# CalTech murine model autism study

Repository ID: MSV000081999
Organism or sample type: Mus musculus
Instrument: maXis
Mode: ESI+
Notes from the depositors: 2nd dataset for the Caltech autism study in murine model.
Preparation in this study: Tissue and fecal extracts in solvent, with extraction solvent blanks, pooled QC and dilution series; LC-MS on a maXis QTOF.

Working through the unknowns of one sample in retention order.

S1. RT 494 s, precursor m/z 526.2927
(98.0601 : 27) "C5H8NO+",
(114.0164 : 24),
(123.1178 : 39) "C9H15+",
(132.0934 : 24),
(133.1007 : 34) "C10H13+",
(145.0612 : 33),
(159.1165 : 30) "C12H15+",
(184.0743 : 114),
(185.0760 : 36),
(185.1326 : 26) "C14H17+",
(198.0564 : 27),
(216.0535 : 40),
(313.2732 : 28) "C19H37O3+",
(338.1432 : 33),
(354.2796 : 82) "C24H36NO+ (C3H9O6P lost)",
(355.2905 : 27),
(385.2755 : 349) "C25H37O3+ (C2H8NO4P lost)",
(386.2776 : 85),
(430.1513 : 32),
(481.2301 : 187) "C25H38O7P+ (C2H7N lost)",
(504.6594 : 30),
(508.2805 : 132) "C27H43NO6P+ (H2O lost)",
(509.2784 : 96),
(515.2241 : 36),
(521.0479 : 33),
(523.3505 : 111),
(524.2750 : 387),
(526.2924 : 999) "C27H45NO7P+ (precursor)"
Annotation: Tentative composition C27H45NO7P+. Likely class: Glycerophospholipids. (p = 0.59)

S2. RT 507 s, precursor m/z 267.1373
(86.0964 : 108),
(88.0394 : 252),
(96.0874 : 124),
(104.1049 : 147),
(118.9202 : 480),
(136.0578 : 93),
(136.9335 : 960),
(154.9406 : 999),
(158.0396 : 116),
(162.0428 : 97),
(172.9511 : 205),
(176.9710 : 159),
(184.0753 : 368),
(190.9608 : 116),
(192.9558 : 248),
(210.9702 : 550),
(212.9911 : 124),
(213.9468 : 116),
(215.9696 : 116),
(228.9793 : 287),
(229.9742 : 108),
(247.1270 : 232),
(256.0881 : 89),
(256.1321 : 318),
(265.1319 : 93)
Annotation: No confident formula. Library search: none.

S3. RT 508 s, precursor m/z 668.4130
(104.1054 : 48),
(124.9989 : 50) "C2H6O4P+",
(162.9445 : 22),
(184.0729 : 999) "C5H15NO4P+",
(185.0757 : 42),
(223.9196 : 20),
(258.1069 : 16),
(314.2722 : 17),
(336.1487 : 17),
(439.1830 : 16),
(449.3352 : 16),
(454.2949 : 20),
(467.7695 : 21),
(478.1971 : 17),
(478.2676 : 22),
(485.3161 : 20),
(496.3431 : 89),
(515.3100 : 28),
(518.3162 : 40),
(525.2979 : 16),
(575.5162 : 16),
(611.2601 : 18),
(619.5732 : 18),
(632.3912 : 217) "C32H59NO9P+ (2 H2O lost)",
(633.4023 : 53),
(650.3843 : 31),
(666.3967 : 133),
(668.4094 : 327) "C32H63NO11P+ (precursor)"
Annotation: A weak lead: PC 24:1;O3, C32H62NO11P, [M+H]+. (p = 0.79)

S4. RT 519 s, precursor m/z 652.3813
(124.9999 : 85) "C2H6O4P+",
(135.0755 : 45),
(137.0654 : 95),
(149.0598 : 36),
(184.0741 : 999),
(185.0767 : 47),
(240.2584 : 37),
(293.1125 : 38),
(339.2893 : 47) "C21H39O3+",
(447.2925 : 37),
(454.2927 : 44),
(470.3157 : 43),
(475.2094 : 88),
(475.3446 : 684) "C29H47O5+ (C2H12NO6P lost)",
(476.3455 : 203),
(480.2675 : 42) "C22H43NO8P+ (C9H16O3 lost)",
(509.3617 : 67),
(510.3523 : 56) "C25H53NO7P+ (C6H6O4 lost)",
(511.3303 : 72),
(616.3660 : 408),
(617.2631 : 36),
(617.3691 : 149),
(618.3951 : 39),
(619.3766 : 50),
(634.3695 : 63) "C31H57NO10P+ (H2O lost)",
(635.3741 : 69),
(650.3737 : 142),
(652.3828 : 521) "C31H59NO11P+ (precursor)"
Annotation: Tentative composition C31H59NO11P+.

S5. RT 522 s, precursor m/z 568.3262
(85.0999 : 102) "C6H13+",
(115.0419 : 75),
(121.0783 : 75),
(157.0024 : 80),
(184.0738 : 358),
(185.0732 : 95),
(189.0781 : 128),
(239.2229 : 73),
(282.2759 : 170),
(283.1506 : 77),
(313.2745 : 270) "C19H37O3+",
(351.9811 : 84),
(427.2470 : 75) "C19H40O8P+ (C7H11NO2 lost)",
(427.3108 : 999),
(428.2987 : 135) "C23H42NO6+ (C3H9O4P lost)",
(436.2832 : 186) "C21H43NO6P+ (C5H8O4 lost)",
(454.2935 : 539) "C21H45NO7P+ (C5H6O3 lost)",
(456.2998 : 104),
(476.1135 : 75),
(478.3492 : 77),
(500.8073 : 91),
(507.3383 : 91),
(508.7274 : 104),
(522.3587 : 135),
(565.0775 : 82),
(565.3013 : 82),
(566.3456 : 115),
(568.3240 : 716) "C26H51NO10P+ (precursor)"
Annotation: Tentative composition C26H51NO10P+. (p = 0.58)

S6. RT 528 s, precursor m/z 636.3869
(83.0510 : 44),
(184.0745 : 999),
(185.0827 : 41),
(186.0838 : 46),
(197.0683 : 65),
(237.1208 : 56),
(252.1206 : 42),
(269.9642 : 46) "C5H5NO10P+",
(288.0675 : 42),
(313.2840 : 86),
(385.1786 : 45),
(390.2757 : 69) "C20H41NO4P+",
(400.6881 : 45),
(449.1984 : 52),
(475.2214 : 56),
(495.3309 : 116) "C28H47O7+ (C3H12NO3P lost)",
(529.9692 : 45),
(572.4833 : 51),
(573.7728 : 52),
(600.3589 : 132),
(602.3817 : 83),
(604.3578 : 66) "C30H55NO9P+ (CH4O lost)",
(618.3736 : 94) "C31H57NO9P+ (H2O lost)",
(620.3636 : 54),
(633.4082 : 45),
(634.3466 : 96),
(634.4158 : 99),
(636.3873 : 421) "C31H59NO10P+ (precursor)"
Annotation: Tentative composition C31H59NO10P+. Likely class: Glycerophospholipids. (p = 0.87)

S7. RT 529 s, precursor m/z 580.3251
(85.1028 : 82),
(95.0893 : 44),
(121.0649 : 41) "C8H9O+",
(125.0001 : 157) "C2H6O4P+",
(136.9319 : 48),
(142.0278 : 303),
(147.1135 : 39),
(162.0133 : 57),
(175.0616 : 91),
(176.0654 : 47),
(184.0733 : 746) "C5H15NO4P+",
(308.2950 : 54) "C20H38NO+",
(313.2817 : 90),
(339.2935 : 110),
(397.2909 : 91) "C23H41O5+ (C4H10NO5P lost)",
(403.0718 : 41),
(415.7870 : 43),
(420.1028 : 41),
(422.1066 : 58),
(437.2821 : 63) "C25H42O4P+ (C2H9NO6 lost)",
(439.3068 : 775) "C25H43O6+ (C2H8NO4P lost)",
(440.3090 : 134),
(471.5599 : 43),
(513.2549 : 54),
(541.0975 : 41),
(546.2691 : 62),
(578.2392 : 47),
(580.3264 : 999) "C27H51NO10P+ (precursor)"
Annotation: Tentative composition C27H51NO10P+. Likely class: Glycerophospholipids. (p = 0.82)

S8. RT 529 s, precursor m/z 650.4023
(125.0009 : 28),
(137.0876 : 24),
(161.0438 : 22),
(172.1484 : 22),
(184.0735 : 999) "C5H15NO4P+",
(185.0748 : 149),
(249.1567 : 22),
(339.2933 : 37),
(364.2547 : 26),
(426.2596 : 26),
(460.1414 : 26),
(470.2795 : 25),
(470.7395 : 25),
(478.3324 : 28),
(485.7719 : 21),
(491.3355 : 50) "C29H47O6+ (C3H14NO4P lost)",
(492.3482 : 21),
(529.6300 : 24),
(556.2435 : 24),
(609.6498 : 21),
(630.4066 : 22),
(631.2185 : 22),
(632.3848 : 58),
(636.7267 : 21),
(646.8491 : 21),
(648.3186 : 23),
(648.3893 : 51),
(650.4019 : 501) "C32H61NO10P+ (precursor)"
Annotation: C32H61NO10P+; most likely C32H60NO10P as [M+H]+. No structure assigned. Likely class: Glycerophospholipids. (p = 0.80)

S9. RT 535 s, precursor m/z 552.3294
(85.1011 : 56) "C6H13+",
(98.9814 : 36),
(99.0445 : 79) "C5H7O2+",
(104.1081 : 33),
(109.0976 : 42),
(142.0408 : 34),
(170.0816 : 35),
(173.0844 : 35),
(174.0878 : 36),
(179.0474 : 44),
(184.0725 : 94) "C5H15NO4P+",
(185.0764 : 39),
(230.0897 : 33),
(298.2778 : 34),
(337.8286 : 35),
(367.2771 : 41),
(411.3109 : 999) "C24H43O5+ (C2H8NO4P lost)",
(412.3145 : 195),
(413.3215 : 41),
(491.2295 : 36),
(493.2145 : 35),
(499.3424 : 34),
(505.7163 : 34),
(534.3183 : 108) "C26H49NO8P+ (H2O lost)",
(537.0081 : 36),
(549.2858 : 35),
(549.3661 : 111),
(552.3307 : 552)
Annotation: Tentative composition C26H51NO9P+. Likely class: Glycerophospholipids. (p = 0.75)

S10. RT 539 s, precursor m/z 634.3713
(97.0976 : 70),
(131.0612 : 98),
(135.0858 : 89),
(142.0273 : 102),
(145.0700 : 70),
(163.0744 : 157) "C10H11O2+",
(184.0473 : 116),
(184.0755 : 561) "C12H10NO+",
(192.9412 : 70),
(239.2384 : 177) "C16H31O+",
(266.2903 : 70),
(313.2786 : 109),
(339.2917 : 132),
(435.0439 : 79),
(459.3598 : 73) "C26H52O4P+ (C5H5NO6 lost)",
(471.6956 : 79),
(475.3058 : 84),
(475.3430 : 82) "C29H47O5+ (C2H10NO5P lost)",
(478.2316 : 75),
(484.8228 : 79),
(493.3517 : 697) "C29H49O6+ (C2H8NO4P lost)",
(494.3517 : 272),
(495.3586 : 125),
(499.2581 : 82),
(546.6185 : 89),
(616.3657 : 286),
(617.3671 : 93),
(634.3688 : 999) "C31H57NO10P+ (precursor)"
Annotation: Tentative composition C31H57NO10P+. Likely class: Glycerophospholipids. (p = 0.80)

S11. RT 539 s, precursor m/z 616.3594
(117.8975 : 76),
(132.0899 : 52),
(146.9818 : 139) "C2H5NaO4P+",
(181.0369 : 60),
(184.0729 : 328),
(185.0998 : 451),
(204.0457 : 56) "C5H11NNaO6+",
(249.1855 : 67) "C16H25O2+",
(251.1087 : 69),
(301.0392 : 69),
(361.0440 : 62),
(369.4507 : 58),
(404.4746 : 60),
(404.9873 : 58),
(407.7145 : 72),
(433.2997 : 451),
(434.2951 : 69),
(475.3194 : 69),
(529.9086 : 54),
(530.2506 : 52) "C23H42NNaO9P+ (C6H14 lost)",
(557.2867 : 358) "C26H47NaO9P+ (C3H9N lost)",
(558.3149 : 56),
(562.3436 : 52) "C26H54NNaO8P+ (C3H2O lost)",
(568.8172 : 54),
(582.9451 : 54),
(612.0609 : 60),
(613.6143 : 60),
(616.3616 : 999) "C29H56NNaO9P+ (precursor)"
Annotation: Tentative composition C29H56NNaO9P+. Likely class: Glycerophospholipids. (p = 0.58)

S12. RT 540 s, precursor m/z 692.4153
(107.0391 : 22),
(137.0570 : 36),
(166.1904 : 20),
(184.0735 : 999) "C5H15NO4P+",
(185.0779 : 28),
(246.1523 : 20),
(258.0366 : 34),
(313.2805 : 32),
(417.2124 : 24),
(436.1867 : 23),
(467.7200 : 21),
(496.3371 : 20),
(515.3834 : 119) "C29H56O5P+ (C5H7NO6 lost)",
(516.3827 : 92) "C28H55NO5P+ (C6H8O6 lost)",
(528.2246 : 21),
(533.3527 : 33),
(557.3424 : 23),
(560.8187 : 23),
(582.7004 : 25),
(650.7236 : 22),
(655.6668 : 26),
(656.3988 : 145),
(674.3836 : 40),
(676.2842 : 21),
(689.3788 : 21),
(689.4268 : 27),
(690.3918 : 83),
(692.4182 : 335) "C34H63NO11P+ (precursor)"
Annotation: Probably PC 26:3;O3, C34H62NO11P, as [M+H]+. This scan alone may not settle the call. (p = 0.77)

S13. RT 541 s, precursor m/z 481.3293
(139.0498 : 104),
(156.0607 : 63),
(157.0556 : 80),
(167.0031 : 57),
(181.0332 : 61),
(218.1996 : 102),
(223.0531 : 55),
(235.9837 : 55),
(238.9670 : 93),
(268.1310 : 74),
(281.2986 : 59),
(289.1349 : 66),
(309.1862 : 59),
(309.2962 : 61),
(339.2874 : 106),
(340.2665 : 57),
(341.3047 : 999) "C21H41O3+ (C8H5NaO lost)",
(342.3102 : 421),
(367.1839 : 61),
(372.1996 : 66),
(382.9623 : 59),
(402.6630 : 63),
(406.1477 : 57),
(473.2425 : 97),
(478.3148 : 129),
(479.3279 : 99),
(479.7206 : 66),
(481.3263 : 944) "C29H46NaO4+ (precursor)"
Annotation: Tentative composition C29H46NaO4+. Another ion of the same compound would help confirm this. (p = 0.67)

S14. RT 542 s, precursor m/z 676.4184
(125.0013 : 51),
(129.0568 : 20),
(150.0583 : 24),
(184.0741 : 999),
(185.0770 : 110),
(187.1452 : 21),
(201.1700 : 23),
(251.2426 : 19),
(274.0891 : 18),
(313.2716 : 32),
(341.3096 : 20),
(342.3116 : 28),
(461.3283 : 30),
(478.3454 : 18),
(493.3475 : 34),
(494.3706 : 20),
(537.3745 : 35),
(544.7598 : 21),
(576.4948 : 19),
(594.6387 : 24),
(605.5539 : 19),
(625.2360 : 30),
(649.3017 : 24),
(658.4108 : 41) "C34H61NO9P+ (H2O lost)",
(660.4373 : 19),
(674.3641 : 22),
(674.4150 : 24),
(676.4180 : 238)
Annotation: Probably PC 26:3;O2, C34H62NO10P, as [M+H]+. (p = 0.80)

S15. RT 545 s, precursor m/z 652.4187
(86.0959 : 21),
(104.1095 : 22),
(124.9995 : 45) "C2H6O4P+",
(137.0592 : 23),
(142.0360 : 20),
(184.0737 : 999) "C5H15NO4P+",
(185.0751 : 45),
(186.0237 : 18),
(313.2756 : 16),
(335.2227 : 16),
(339.1554 : 17),
(347.0801 : 19),
(423.1325 : 17),
(431.7124 : 16),
(449.3275 : 110),
(450.3293 : 16),
(498.7556 : 21),
(509.3451 : 19),
(519.0735 : 17),
(525.6931 : 17),
(570.6934 : 16),
(590.3405 : 65) "C29H53NO9P+ (C3H10O lost)",
(591.3663 : 28),
(636.9916 : 16),
(649.3665 : 16),
(649.4322 : 23),
(650.3934 : 49),
(652.4149 : 450) "C32H63NO10P+ (precursor)"
Annotation: A weak lead: PC 24:1;O2, C32H62NO10P, [M+H]+. (p = 0.53)
